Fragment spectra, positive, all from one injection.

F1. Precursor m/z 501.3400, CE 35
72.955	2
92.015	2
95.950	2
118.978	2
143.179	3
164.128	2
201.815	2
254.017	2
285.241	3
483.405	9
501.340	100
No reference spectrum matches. No formula scored well. Fragments with one fitting formula: 164.128 C7H18NO3+, 143.179 C10H23+. The spectrum may be mixed. Retention time: 3.8 min.

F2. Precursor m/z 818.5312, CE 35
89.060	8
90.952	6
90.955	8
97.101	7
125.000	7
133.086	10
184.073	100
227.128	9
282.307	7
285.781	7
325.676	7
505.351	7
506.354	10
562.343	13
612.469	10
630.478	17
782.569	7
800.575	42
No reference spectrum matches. No formula scored well. Fragments with one fitting formula: 97.101 C7H13+, 89.060 C4H9O2+. The spectrum may be mixed. Retention time: 3.8 min.

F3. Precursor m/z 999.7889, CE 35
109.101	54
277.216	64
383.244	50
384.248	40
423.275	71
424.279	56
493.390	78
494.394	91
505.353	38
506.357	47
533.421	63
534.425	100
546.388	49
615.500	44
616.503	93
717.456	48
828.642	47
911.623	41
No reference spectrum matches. No formula scored well. Fragments with one fitting formula: 109.101 C8H13+. Retention time: 3.9 min.

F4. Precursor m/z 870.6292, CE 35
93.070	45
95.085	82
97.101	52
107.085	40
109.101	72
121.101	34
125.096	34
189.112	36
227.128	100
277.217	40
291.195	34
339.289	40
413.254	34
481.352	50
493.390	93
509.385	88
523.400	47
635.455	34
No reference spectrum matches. No formula scored well. Fragments with one fitting formula: 125.096 C8H13O+, 109.101 C8H13+, 107.085 C8H11+, 97.101 C7H13+, 95.085 C7H11+, 93.070 C7H9+. The spectrum may be mixed. Retention time: 3.8 min.

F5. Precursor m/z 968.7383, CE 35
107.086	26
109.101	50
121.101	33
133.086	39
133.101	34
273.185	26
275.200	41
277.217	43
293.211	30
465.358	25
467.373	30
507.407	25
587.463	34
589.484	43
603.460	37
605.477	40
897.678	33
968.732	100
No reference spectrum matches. No formula scored well. Fragments with one fitting formula: 109.101 C8H13+, 107.086 C8H11+. Retention time: 3.8 min.

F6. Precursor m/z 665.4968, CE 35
87.044	2	C4H7O2+
89.060	11
95.086	2	C7H11+
109.101	2	C8H13+
130.126	2
133.086	6
164.804	2
177.112	2
199.125	2
226.789	2
228.852	2
293.212	4	C18H29O3+
294.216	3
337.272	2
353.232	5	C20H33O5+
409.258	4
630.484	8
665.498	100	precursor
Best ion formula, uncertain: C37H70NaO8+. (p = 0.53) The spectrum may be mixed. Retention time: 3.8 min.

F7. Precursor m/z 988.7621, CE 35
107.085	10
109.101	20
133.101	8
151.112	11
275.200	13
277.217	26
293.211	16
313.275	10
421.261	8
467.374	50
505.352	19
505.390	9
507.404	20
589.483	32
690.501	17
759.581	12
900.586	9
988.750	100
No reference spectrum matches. No formula scored well. Fragments with one fitting formula: 151.112 C10H15O+, 109.101 C8H13+, 107.085 C8H11+. Retention time: 3.8 min.

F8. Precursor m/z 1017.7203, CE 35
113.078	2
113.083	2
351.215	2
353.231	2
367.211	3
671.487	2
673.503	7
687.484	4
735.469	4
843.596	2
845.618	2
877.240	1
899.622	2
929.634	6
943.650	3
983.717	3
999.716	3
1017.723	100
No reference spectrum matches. No formula scored well. Retention time: 3.9 min.

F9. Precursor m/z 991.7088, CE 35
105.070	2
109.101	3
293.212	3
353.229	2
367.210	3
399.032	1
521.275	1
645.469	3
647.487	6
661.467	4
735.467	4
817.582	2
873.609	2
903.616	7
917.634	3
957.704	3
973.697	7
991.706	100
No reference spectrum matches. No formula scored well. Neutral losses: H2O to 973.697. Fragments with one fitting formula: 109.101 C8H13+, 105.070 C8H9+. Retention time: 3.8 min.

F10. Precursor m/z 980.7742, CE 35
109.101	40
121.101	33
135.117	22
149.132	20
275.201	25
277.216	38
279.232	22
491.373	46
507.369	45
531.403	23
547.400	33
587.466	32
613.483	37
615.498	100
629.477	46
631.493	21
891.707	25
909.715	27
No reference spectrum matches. No formula scored well. Fragments with one fitting formula: 149.132 C11H17+, 135.117 C10H15+, 109.101 C8H13+. Retention time: 3.9 min.

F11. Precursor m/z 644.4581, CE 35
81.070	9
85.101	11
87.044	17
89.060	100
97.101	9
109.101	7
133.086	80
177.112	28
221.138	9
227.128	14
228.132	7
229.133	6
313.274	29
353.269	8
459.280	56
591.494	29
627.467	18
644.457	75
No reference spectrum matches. No formula scored well. Fragments with one fitting formula: 109.101 C8H13+, 97.101 C7H13+, 89.060 C4H9O2+, 87.044 C4H7O2+, 85.101 C6H13+, 81.070 C6H9+. Commonly read as 89.060 (polyethylene glycol unit), though other structures fit. The spectrum may be mixed. Retention time: 3.9 min.

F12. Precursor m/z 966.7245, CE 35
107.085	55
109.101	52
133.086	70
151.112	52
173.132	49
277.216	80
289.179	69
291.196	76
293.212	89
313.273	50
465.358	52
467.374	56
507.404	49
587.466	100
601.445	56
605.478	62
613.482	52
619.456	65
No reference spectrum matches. No formula scored well. Fragments with one fitting formula: 173.132 C13H17+, 151.112 C10H15O+, 109.101 C8H13+, 107.085 C8H11+. Retention time: 3.8 min.

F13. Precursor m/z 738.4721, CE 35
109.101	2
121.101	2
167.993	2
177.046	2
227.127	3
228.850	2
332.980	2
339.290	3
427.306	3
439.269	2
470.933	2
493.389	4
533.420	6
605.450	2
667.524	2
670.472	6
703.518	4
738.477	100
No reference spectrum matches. No formula scored well. Fragments with one fitting formula: 109.101 C8H13+. Retention time: 3.8 min.

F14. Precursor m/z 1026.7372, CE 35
109.101	59	C8H13+
277.216	100	C18H29O2+
345.186	42	C24H25O2+
379.976	39
424.279	52
493.389	54	C30H53O5+
494.392	58
533.421	61
534.426	49
545.384	50
614.704	40
615.498	60	C39H67O5+
616.500	53	C39H69O3P+•
634.512	53
663.481	41	C39H67O8+
673.507	45	C41H69O7+
741.156	39
946.022	44
Best ion formula, uncertain: C57H105NO12P+. (p = 0.76). Retention time: 3.9 min.

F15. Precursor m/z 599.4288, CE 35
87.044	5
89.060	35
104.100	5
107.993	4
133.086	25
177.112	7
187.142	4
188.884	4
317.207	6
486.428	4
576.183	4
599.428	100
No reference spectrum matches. No formula scored well. Fragments with one fitting formula: 89.060 C4H9O2+, 87.044 C4H7O2+. Commonly read as 89.060 (polyethylene glycol unit), though other structures fit. The spectrum may be mixed. Retention time: 3.9 min.

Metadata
Sample origin: Homo sapiens
Instrument: Obitrap ID-X Tribrid
Method: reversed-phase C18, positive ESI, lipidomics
Clinical group: deceased body donor
Decomposition stage: Fresh
Time: 2-10 days (fresh, pre-placement)
Material: tibial bone
Dataset: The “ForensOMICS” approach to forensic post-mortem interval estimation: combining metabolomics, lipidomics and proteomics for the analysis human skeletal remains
